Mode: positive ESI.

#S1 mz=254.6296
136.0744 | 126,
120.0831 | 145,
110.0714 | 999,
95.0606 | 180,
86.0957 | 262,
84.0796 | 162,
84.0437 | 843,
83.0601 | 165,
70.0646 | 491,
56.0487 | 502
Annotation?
Not annotated. RT 6.8 min.

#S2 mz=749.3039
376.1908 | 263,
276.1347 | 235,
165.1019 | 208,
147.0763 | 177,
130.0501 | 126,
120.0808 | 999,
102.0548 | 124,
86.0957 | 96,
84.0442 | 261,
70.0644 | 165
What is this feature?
Low-mass fragments fit 147.0763 C5H11N2O3+, 130.0501 C5H8NO3+, 120.0808 C8H10N+, 102.0548 C4H8NO2+, 86.0957 C5H12N+, 84.0442 C4H6NO+. Commonly read as 120.0808 (phenylalanine immonium), 84.0442 (glutamate or glutamine fragment), though other structures fit. Formula candidates: C39H49N4O7S2+ (95% of fragment height); C26H49N6O19+ (95% of fragment height). RT 6.3 min.

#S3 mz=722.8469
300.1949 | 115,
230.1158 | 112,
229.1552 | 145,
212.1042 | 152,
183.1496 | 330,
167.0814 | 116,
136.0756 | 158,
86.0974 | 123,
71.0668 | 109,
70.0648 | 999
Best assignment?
Low-mass fragments fit 70.0648 C4H8N+. Commonly read as 70.0648 (proline immonium), though other structures fit. RT 9.5 min.

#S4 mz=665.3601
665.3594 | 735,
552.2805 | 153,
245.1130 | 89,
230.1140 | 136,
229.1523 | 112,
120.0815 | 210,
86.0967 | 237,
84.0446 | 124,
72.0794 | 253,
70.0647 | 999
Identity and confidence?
Low-mass fragments fit 120.0815 C8H10N+, 86.0967 C5H12N+, 84.0446 C4H6NO+, 70.0647 C4H8N+. Commonly read as 120.0815 (phenylalanine immonium), 86.0967 (leucine or isoleucine immonium), 70.0647 (proline immonium), though other structures fit. RT 10.3 min.

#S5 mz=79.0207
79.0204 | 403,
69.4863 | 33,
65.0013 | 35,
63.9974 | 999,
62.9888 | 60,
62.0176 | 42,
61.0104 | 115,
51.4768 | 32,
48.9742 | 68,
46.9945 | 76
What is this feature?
Likely Dimethyl sulfoxide, C[S+](C)[O-] (C2H6OS, [M+H]+). (p = 0.78). RT 7.8 min.
Structure candidates for C2H6OS [M+H]+, most likely first: Dimethyl sulfoxide, C[S+](C)[O-]: 0.78 | none of these: 0.22
Annotated peaks: 79.0204 C2H7OS+ precursor | 61.0104 C2H5S+ (H2O lost) | 48.9742 HOS+ (C2H6 lost) | 46.9945 CH3S+ (CH4O lost)

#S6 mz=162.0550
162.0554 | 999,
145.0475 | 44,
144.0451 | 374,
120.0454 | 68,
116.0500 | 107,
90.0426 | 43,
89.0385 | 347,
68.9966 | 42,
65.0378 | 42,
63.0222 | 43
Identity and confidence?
Tentatively 2,4-Quinolinediol, Oc1cc(O)c2ccccc2n1 (C9H7NO2, [M+H]+). Class: Quinolines and derivatives. (p = 0.59). RT 8.5 min.
Structure candidates for C9H7NO2 [M+H]+, most likely first: 2,4-Quinolinediol, Oc1cc(O)c2ccccc2n1: 0.59 | 2,8-Quinolinediol, O=c1ccc2cccc(O)c2[nH]1: 0.04 | none of these: 0.37
Annotated peaks: 144.0451 C9H6NO+ (H2O lost) | 120.0454 C7H6NO+ (C2H2O lost) | 116.0500 C8H6N+ (CH2O2 lost) | 89.0385 C7H5+ (C2H3NO2 lost) | 68.9966 C3HO2+ (C6H7N lost) | 65.0378 C5H5+ (C4H3NO2 lost) | 63.0222 C5H3+ (C4H5NO2 lost)

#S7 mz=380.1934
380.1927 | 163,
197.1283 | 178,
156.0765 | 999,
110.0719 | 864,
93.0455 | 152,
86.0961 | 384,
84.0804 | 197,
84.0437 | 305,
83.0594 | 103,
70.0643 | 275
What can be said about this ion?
Best ion formula, uncertain: C17H26N5O5+. (p = 0.74). RT 6.0 min.
Annotated peaks: 380.1927 C17H26N5O5+ precursor | 197.1283 C10H17N2O2+ (C7H9N3O3 lost) | 156.0765 C6H10N3O2+ | 110.0719 C5H8N3+ | 93.0455 C5H5N2+ | 86.0961 C5H12N+ | 84.0804 C5H10N+ | 84.0437 C4H6NO+ | 70.0643 C4H8N+

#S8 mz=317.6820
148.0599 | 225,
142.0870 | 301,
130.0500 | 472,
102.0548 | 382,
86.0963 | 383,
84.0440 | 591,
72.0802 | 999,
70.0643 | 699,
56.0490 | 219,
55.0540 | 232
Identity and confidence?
Low-mass fragments fit 102.0548 C4H8NO2+, 86.0963 C5H12N+, 84.0440 C4H6NO+, 72.0802 C4H10N+, 56.0490 C3H6N+, 55.0540 C4H7+. Commonly read as 86.0963 (leucine or isoleucine immonium), 84.0440 (glutamate or glutamine fragment), though other structures fit. RT 7.1 min.

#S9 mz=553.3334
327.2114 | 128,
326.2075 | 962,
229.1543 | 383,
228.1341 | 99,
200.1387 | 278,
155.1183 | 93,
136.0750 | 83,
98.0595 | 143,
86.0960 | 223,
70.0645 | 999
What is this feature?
[M+H]+ of C26H44N6O7; a weak lead is CCC(C)C(NC(=O)C(N)CC(N)=O)C(=O)N1CCCC1C(=O)N1CCCC1C(=O)NC(CC(C)C)C(=O)O or something close to it. (p = 0.53). RT 9.0 min.
Structure candidates for C26H44N6O7 [M+H]+, most likely first: CCC(C)C(NC(=O)C(N)CC(N)=O)C(=O)N1CCCC1C(=O)N1CCCC1C(=O)NC(CC(C)C)C(=O)O: 0.30 | CCC(C)C(NC(=O)C1CCCN1C(=O)C1CCCN1C(=O)C(NC(=O)C(N)CC(N)=O)C(C)CC)C(=O)O (in silico): 0.10 | none of these: 0.60
Annotated peaks: 326.2075 C16H28N3O4+ | 229.1543 C11H21N2O3+ | 228.1341 C10H18N3O3+ | 200.1387 C9H18N3O2+ | 155.1183 C8H15N2O+ | 136.0750 C8H10NO+ | 98.0595 C5H8NO+ | 86.0960 C5H12N+ | 70.0645 C4H8N+

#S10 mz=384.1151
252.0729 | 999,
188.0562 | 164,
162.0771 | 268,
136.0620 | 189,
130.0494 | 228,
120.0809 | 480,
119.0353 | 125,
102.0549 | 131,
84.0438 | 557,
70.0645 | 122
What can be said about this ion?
Tentatively S-N6-succinyladenosine, O=C(O)CC(Nc1ncnc2c1ncn2C1OC(CO)C(O)C1O)C(=O)O (C14H17N5O8, [M+H]+). (p = 0.60). RT 5.9 min.
Structure candidates for C14H17N5O8 [M+H]+, most likely first: S-N6-succinyladenosine, O=C(O)CC(Nc1ncnc2c1ncn2C1OC(CO)C(O)C1O)C(=O)O: 0.60 | none of these: 0.40
Annotated peaks: 252.0729 C9H10N5O4+ (C5H8O4 lost) | 136.0620 C5H6N5+ | 130.0494 C5H8NO3+ | 120.0809 C8H10N+ | 119.0353 C5H3N4+ | 102.0549 C4H8NO2+ | 84.0438 C4H6NO+ | 70.0645 C4H8N+

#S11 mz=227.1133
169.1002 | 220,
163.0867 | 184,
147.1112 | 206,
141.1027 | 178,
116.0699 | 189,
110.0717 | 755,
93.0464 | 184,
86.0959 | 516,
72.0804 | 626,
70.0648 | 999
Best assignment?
Best ion formula, uncertain: C9H15N4O3+. May be an in-source fragment. (p = 0.61). RT 5.9 min.
Annotated peaks: 141.1027 C7H13N2O+ (C2H2N2O2 lost) | 116.0699 C5H10NO2+ (C4H5N3O lost) | 110.0717 C5H8N3+ (C4H7NO3 lost) | 86.0959 C5H12N+ (C4H3N3O3 lost) | 72.0804 C4H10N+ (C5H5N3O3 lost) | 70.0648 C4H8N+ (C5H7N3O3 lost)

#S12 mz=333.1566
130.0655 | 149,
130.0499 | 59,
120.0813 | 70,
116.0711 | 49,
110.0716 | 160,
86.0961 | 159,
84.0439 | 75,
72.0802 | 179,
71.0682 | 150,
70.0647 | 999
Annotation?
Low-mass fragments fit 130.0655 C9H8N+, 130.0499 C5H8NO3+, 120.0813 C8H10N+, 86.0961 C5H12N+, 84.0439 C4H6NO+, 72.0802 C4H10N+, 70.0647 C4H8N+. Commonly read as 86.0961 (leucine or isoleucine immonium), 70.0647 (proline immonium), though other structures fit. RT 8.2 min.

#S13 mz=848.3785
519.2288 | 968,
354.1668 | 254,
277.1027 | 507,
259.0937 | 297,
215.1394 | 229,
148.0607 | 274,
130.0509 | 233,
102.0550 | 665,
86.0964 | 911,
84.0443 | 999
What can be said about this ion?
Low-mass fragments fit 102.0550 C4H8NO2+, 86.0964 C5H12N+, 84.0443 C4H6NO+. Commonly read as 86.0964 (leucine or isoleucine immonium), 84.0443 (glutamate or glutamine fragment), though other structures fit. RT 6.0 min.

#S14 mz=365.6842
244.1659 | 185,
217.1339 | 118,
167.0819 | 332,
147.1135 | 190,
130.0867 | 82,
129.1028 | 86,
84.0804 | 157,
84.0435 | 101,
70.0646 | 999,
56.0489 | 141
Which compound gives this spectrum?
Low-mass fragments fit 130.0867 C6H12NO2+, 129.1028 C6H13N2O+, 84.0804 C5H10N+, 70.0646 C4H8N+, 56.0489 C3H6N+. Commonly read as 84.0804 (lysine or pipecolate immonium), 70.0646 (proline immonium), though other structures fit. RT 8.7 min.

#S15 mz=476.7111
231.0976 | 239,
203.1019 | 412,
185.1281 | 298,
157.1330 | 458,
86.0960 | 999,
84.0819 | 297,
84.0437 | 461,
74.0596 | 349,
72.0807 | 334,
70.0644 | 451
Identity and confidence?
Low-mass fragments fit 86.0960 C5H12N+, 84.0437 C4H6NO+, 74.0596 C3H8NO+, 72.0807 C4H10N+, 70.0644 C4H8N+. Commonly read as 86.0960 (leucine or isoleucine immonium), 84.0437 (glutamate or glutamine fragment), 70.0644 (proline immonium), though other structures fit. RT 5.7 min.

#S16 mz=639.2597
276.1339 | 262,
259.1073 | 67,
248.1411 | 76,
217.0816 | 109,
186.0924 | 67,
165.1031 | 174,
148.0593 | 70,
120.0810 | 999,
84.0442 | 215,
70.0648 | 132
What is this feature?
[M+H]+ of C27H38N6O12; a weak lead is NC(=O)CCC(NC(=O)C(N)Cc1ccccc1)C(=O)NC(CO)C(=O)NC(CCC(=O)O)C(=O)NC(CCC(=O)O)C(=O)O or something close to it. (p = 0.64). RT 6.0 min.
Structure candidates for C27H38N6O12 [M+H]+, most likely first: NC(=O)CCC(NC(=O)C(N)Cc1ccccc1)C(=O)NC(CO)C(=O)NC(CCC(=O)O)C(=O)NC(CCC(=O)O)C(=O)O: 0.64 | none of these: 0.36
Annotated peaks: 276.1339 C14H18N3O3+ | 259.1073 C14H15N2O3+ | 217.0816 C8H13N2O5+ | 186.0924 C12H12NO+ | 165.1031 C9H13N2O+ | 120.0810 C8H10N+ | 84.0442 C4H6NO+ | 70.0648 C4H8N+

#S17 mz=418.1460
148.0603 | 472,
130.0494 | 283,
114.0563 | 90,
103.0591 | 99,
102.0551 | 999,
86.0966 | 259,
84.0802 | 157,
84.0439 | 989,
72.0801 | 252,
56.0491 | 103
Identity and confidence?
Best ion formula, uncertain: C16H24N3O10+. (p = 0.64). RT 5.7 min.
Annotated peaks: 148.0603 C5H10NO4+ | 130.0494 C5H8NO3+ | 102.0551 C4H8NO2+ | 86.0966 C5H12N+ | 84.0802 C5H10N+ | 84.0439 C4H6NO+ | 72.0801 C4H10N+ | 56.0491 C3H6N+

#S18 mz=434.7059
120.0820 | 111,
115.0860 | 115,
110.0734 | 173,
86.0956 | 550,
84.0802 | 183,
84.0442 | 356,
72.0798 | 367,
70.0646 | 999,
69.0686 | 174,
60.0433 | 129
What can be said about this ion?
Low-mass fragments fit 115.0860 C5H11N2O+, 84.0802 C5H10N+, 84.0442 C4H6NO+, 70.0646 C4H8N+. Commonly read as 84.0802 (lysine or pipecolate immonium), 84.0442 (glutamate or glutamine fragment), 70.0646 (proline immonium), though other structures fit. RT 7.1 min.

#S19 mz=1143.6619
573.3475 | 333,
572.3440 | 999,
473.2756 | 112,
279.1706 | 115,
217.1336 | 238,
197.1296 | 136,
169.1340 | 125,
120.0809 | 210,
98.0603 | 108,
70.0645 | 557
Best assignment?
Low-mass fragments fit 169.1340 C9H17N2O+, 120.0809 C8H10N+, 98.0603 C5H8NO+, 70.0645 C4H8N+. Commonly read as 120.0809 (phenylalanine immonium), 70.0645 (proline immonium), though other structures fit. RT 9.7 min.

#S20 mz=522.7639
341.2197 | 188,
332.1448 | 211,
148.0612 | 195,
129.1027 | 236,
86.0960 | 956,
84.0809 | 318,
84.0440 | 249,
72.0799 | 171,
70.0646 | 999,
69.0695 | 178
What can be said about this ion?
Low-mass fragments fit 129.1027 C6H13N2O+, 86.0960 C5H12N+, 84.0809 C5H10N+, 84.0440 C4H6NO+, 70.0646 C4H8N+, 69.0695 C5H9+. Commonly read as 86.0960 (leucine or isoleucine immonium), 84.0809 (lysine or pipecolate immonium), 84.0440 (glutamate or glutamine fragment), though other structures fit. RT 6.4 min.

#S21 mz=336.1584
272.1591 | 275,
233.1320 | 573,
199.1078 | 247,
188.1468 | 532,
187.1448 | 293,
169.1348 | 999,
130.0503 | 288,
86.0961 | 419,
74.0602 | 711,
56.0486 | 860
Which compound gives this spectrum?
Low-mass fragments fit 130.0503 C5H8NO3+, 86.0961 C5H12N+, 74.0602 C3H8NO+. Commonly read as 86.0961 (leucine or isoleucine immonium), though other structures fit. RT 5.2 min.

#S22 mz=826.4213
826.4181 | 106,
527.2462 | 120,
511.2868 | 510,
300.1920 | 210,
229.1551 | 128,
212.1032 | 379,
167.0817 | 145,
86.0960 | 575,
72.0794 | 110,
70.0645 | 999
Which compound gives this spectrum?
Low-mass fragments fit 167.0817 C8H11N2O2+, 86.0960 C5H12N+, 70.0645 C4H8N+. Commonly read as 86.0960 (leucine or isoleucine immonium), 70.0645 (proline immonium), though other structures fit. RT 8.3 min.

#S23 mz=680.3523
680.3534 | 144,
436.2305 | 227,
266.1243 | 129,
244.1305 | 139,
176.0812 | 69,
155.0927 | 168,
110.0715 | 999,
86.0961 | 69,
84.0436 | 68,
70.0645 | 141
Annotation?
Low-mass fragments fit 155.0927 C6H11N4O+, 86.0961 C5H12N+, 70.0645 C4H8N+. RT 6.2 min.

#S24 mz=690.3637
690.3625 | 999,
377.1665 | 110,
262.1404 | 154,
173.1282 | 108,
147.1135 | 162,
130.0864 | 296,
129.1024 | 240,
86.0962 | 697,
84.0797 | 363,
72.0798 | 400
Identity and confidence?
Low-mass fragments fit 130.0864 C6H12NO2+, 129.1024 C6H13N2O+, 86.0962 C5H12N+. Commonly read as 86.0962 (leucine or isoleucine immonium), though other structures fit. RT 6.1 min.

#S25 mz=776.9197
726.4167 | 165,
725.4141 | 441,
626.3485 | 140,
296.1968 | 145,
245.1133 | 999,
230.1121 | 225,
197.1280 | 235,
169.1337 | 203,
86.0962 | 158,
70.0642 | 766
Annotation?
Low-mass fragments fit 169.1337 C9H17N2O+, 86.0962 C5H12N+. Commonly read as 86.0962 (leucine or isoleucine immonium), though other structures fit. RT 10.2 min.

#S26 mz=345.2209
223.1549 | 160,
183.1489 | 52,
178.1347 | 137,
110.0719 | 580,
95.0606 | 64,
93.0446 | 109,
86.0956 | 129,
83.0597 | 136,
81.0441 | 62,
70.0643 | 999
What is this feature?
Low-mass fragments fit 95.0606 C5H7N2+, 93.0446 C5H5N2+, 83.0597 C4H7N2+, 81.0441 C4H5N2+. RT 9.0 min.

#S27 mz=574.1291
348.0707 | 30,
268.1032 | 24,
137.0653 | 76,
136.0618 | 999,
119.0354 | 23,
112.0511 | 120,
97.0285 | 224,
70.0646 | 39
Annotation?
Ion C19H25N7O12P+, likely [M+H]+ of C19H24N7O12P; structure open. (p = 0.99). RT 5.5 min.
Structure candidates for C19H24N7O12P [M+H]+, most likely first: Nc1ncnc2c1ncn2C1OC(CO)C(OP(=O)(O)OCC2OC(n3ccc(=O)[nH]c3=O)C(O)C2O)C1O: 0.25 | Uridylyladenosine, Nc1ncnc2c1ncn2C1OC(COP(=O)(O)OC2C(CO)OC(n3ccc(=O)[nH]c3=O)C2O)C(O)C1O: 0.17 | none of these: 0.58
Annotated peaks: 136.0618 C5H6N5+ | 112.0511 C4H6N3O+ | 97.0285 C5H5O2+

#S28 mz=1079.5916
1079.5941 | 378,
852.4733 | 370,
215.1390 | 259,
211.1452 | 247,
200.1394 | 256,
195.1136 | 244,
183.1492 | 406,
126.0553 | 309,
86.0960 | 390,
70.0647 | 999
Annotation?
Low-mass fragments fit 126.0553 C6H8NO2+, 86.0960 C5H12N+, 70.0647 C4H8N+. Commonly read as 86.0960 (leucine or isoleucine immonium), 70.0647 (proline immonium), though other structures fit. RT 9.0 min.

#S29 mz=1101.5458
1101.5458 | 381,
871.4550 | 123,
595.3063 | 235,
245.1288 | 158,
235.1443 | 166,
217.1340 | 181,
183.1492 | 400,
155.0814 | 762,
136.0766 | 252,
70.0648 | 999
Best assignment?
Low-mass fragments fit 136.0766 C8H10NO+, 70.0648 C4H8N+. Commonly read as 136.0766 (tyrosine immonium), 70.0648 (proline immonium), though other structures fit. RT 9.8 min.

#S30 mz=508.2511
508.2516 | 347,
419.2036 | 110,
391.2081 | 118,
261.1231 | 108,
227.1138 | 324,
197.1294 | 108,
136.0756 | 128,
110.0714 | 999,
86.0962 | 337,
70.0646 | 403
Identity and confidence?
Ion C22H34N7O7+, likely [M+H]+ of C22H33N7O7; structure open. (p = 0.83). RT 6.7 min.
Structure candidates for C22H33N7O7 [M+H]+, most likely first: CCC(C)C(NC(=O)CNC(=O)C1CCC(=O)N1)C(=O)NC(Cc1cnc[nH]1)C(=O)NC(C)C(=O)O (in silico): 0.09 | CC(C)CC(NC(=O)CNC(=O)C1CCC(=O)N1)C(=O)NC(Cc1cnc[nH]1)C(=O)NC(C)C(=O)O (in silico): 0.03 | none of these: 0.88
Annotated peaks: 508.2516 C22H34N7O7+ precursor | 419.2036 C19H27N6O5+ (C3H7NO2 lost) | 391.2081 C18H27N6O4+ (C4H7NO3 lost) | 261.1231 C14H17N2O3+ | 197.1294 C10H17N2O2+ | 136.0756 C8H10NO+ | 110.0714 C5H8N3+ | 86.0962 C5H12N+ | 70.0646 C4H8N+

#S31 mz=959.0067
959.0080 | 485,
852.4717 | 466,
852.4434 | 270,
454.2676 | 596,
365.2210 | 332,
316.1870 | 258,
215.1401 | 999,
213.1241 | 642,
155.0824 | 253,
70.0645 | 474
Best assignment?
Low-mass fragments fit 70.0645 C4H8N+. Commonly read as 70.0645 (proline immonium), though other structures fit. RT 9.9 min.

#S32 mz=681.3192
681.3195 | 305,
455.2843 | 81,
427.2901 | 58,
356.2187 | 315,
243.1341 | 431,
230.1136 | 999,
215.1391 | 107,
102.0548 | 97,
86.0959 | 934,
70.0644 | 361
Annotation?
[M+Na]+ of C32H46N6O9; a weak lead is CC(NC(=O)C(N)C(C)C)C(=O)N1CCCC1C(=O)NC(Cc1ccccc1)C(=O)N1CCCC1C(=O)NC(CCC(=O)O)C(=O)O or something close to it. This ion alone may not settle the call. (p = 0.61). RT 8.2 min.
Annotated peaks: 681.3195 C32H46N6NaO9+ precursor | 230.1136 C9H16N3O4+ | 215.1391 C10H19N2O3+ | 102.0548 C4H8NO2+ | 86.0959 C5H12N+ | 70.0644 C4H8N+

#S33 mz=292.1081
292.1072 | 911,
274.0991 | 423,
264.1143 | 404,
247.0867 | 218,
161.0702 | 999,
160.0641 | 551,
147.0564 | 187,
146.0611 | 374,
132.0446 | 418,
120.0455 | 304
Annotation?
Neutral losses: CO to 264.1143, CH3NO to 247.0867. RT 10.3 min.

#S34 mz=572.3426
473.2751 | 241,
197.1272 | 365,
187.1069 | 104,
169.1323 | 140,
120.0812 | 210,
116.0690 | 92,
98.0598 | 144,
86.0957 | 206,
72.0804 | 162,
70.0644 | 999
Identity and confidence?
[M+H]+ of C30H45N5O6; a weak lead is CC(C)CC(NC(=O)C(Cc1ccccc1)NC(=O)C1CCCN1C(=O)C1CCCN1C(=O)C(N)C(C)C)C(=O)O or something close to it. Class: Polypeptides. (p = 0.52). RT 9.9 min.
Structure candidates for C30H45N5O6 [M+H]+, most likely first: CC(C)CC(NC(=O)C(Cc1ccccc1)NC(=O)C1CCCN1C(=O)C1CCCN1C(=O)C(N)C(C)C)C(=O)O: 0.24 | CCC(C)C(NC(=O)C(Cc1ccccc1)NC(=O)C1CCCN1C(=O)C1CCCN1C(=O)C(N)C(C)C)C(=O)O (in silico): 0.06 | none of these: 0.70
Annotated peaks: 473.2751 C25H37N4O5+ (C5H9NO lost) | 197.1272 C8H15N5O+• | 120.0812 C8H10N+ | 98.0598 C5H8NO+ | 86.0957 C5H12N+ | 72.0804 C4H10N+ | 70.0644 C4H8N+

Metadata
Species: Pseudomonas aeruginosa
Mass spectrometer: timsTOF Pro
Sample: strain: isolate Psae1439; material: bacterial cell pellet; medium: LB medium; method: reversed-phase C18 LC-MS, ESI positive, timsTOF Pro; time: grown to OD600 about 2; extract: methanol
Title: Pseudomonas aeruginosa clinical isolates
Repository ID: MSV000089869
